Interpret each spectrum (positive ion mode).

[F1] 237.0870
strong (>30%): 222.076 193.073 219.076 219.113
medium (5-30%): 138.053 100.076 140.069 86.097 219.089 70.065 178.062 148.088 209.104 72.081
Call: Losses from the precursor: H2O to 219.076. By mass alone: 100.076 C5H10NO+, 72.081 C4H10N+, 70.065 C4H8N+. Commonly read as 70.065 (proline immonium), though other structures fit. CE 30.

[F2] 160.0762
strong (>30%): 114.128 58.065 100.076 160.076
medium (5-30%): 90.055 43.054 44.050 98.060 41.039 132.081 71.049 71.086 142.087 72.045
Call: Ion formula C10H10NO+; adduct and structure open. CE 50.

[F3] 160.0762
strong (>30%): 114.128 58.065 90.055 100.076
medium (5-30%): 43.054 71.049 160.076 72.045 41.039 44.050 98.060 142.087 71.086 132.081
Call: Ion formula C10H10NO+; adduct and structure open. A better scan would help confirm this. CE 50.

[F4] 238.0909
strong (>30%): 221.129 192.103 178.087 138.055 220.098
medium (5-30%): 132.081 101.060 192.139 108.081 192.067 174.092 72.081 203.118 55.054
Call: By mass alone: 138.055 C7H8NO2+, 132.081 C9H10N+, 108.081 C7H10N+, 101.060 C5H9O2+, 72.081 C4H10N+, 55.054 C4H7+. CE 30.

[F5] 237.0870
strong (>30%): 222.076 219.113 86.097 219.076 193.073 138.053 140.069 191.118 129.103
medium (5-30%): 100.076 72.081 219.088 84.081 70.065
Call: Losses from the precursor: H2O to 219.076. By mass alone: 129.103 C6H13N2O+, 100.076 C5H10NO+, 84.081 C5H10N+, 72.081 C4H10N+, 70.065 C4H8N+. Commonly read as 84.081 (lysine or pipecolate immonium), 70.065 (proline immonium), though other structures fit. CE 30.

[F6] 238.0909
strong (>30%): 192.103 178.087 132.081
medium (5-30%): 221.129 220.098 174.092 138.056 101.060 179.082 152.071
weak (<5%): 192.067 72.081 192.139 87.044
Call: By mass alone: 174.092 C11H12NO+, 152.071 C8H10NO2+, 138.056 C7H8NO2+, 132.081 C9H10N+, 101.060 C5H9O2+. Ranked ion formulas (unconfirmed): C12H16NO2S+ (score 0.35, explains 73%). CE 30.

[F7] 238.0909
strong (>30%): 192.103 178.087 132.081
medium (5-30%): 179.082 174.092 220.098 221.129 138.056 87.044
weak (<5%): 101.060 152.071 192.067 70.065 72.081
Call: By mass alone: 138.056 C7H8NO2+, 132.081 C9H10N+, 87.044 C4H7O2+. Ranked ion formulas (unconfirmed): C12H16NO2S+ (score 0.36, explains 75%). CE 30.

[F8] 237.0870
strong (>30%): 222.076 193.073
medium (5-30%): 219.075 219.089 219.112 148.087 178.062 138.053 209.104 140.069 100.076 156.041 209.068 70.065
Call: By mass alone: 100.076 C5H10NO+, 70.065 C4H8N+. CE 30.

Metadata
Acquired on: Thermo Orbitrap Exploris 480
Material: feces
Clinical group: ME/CFS patient
Extract: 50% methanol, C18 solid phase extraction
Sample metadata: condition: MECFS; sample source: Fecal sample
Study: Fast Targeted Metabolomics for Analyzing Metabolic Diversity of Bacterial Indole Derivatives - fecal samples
